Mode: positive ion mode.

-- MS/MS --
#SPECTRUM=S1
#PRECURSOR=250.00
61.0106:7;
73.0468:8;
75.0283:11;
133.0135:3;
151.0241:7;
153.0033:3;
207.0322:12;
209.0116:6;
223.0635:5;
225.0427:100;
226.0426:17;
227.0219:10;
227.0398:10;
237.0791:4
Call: Likely siloxane background ion. RT = 14.9 min

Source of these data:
Acquired on: Q Exactive HF-X
Study design: Nontarget LC-HRMS analysis of water-soluble organic compounds in PM2.5 air samples collected in the Maldives.
This injection: run type: blank
Study: MCOH LC-Orbitrap HRMS ESI- WSOC Dataset
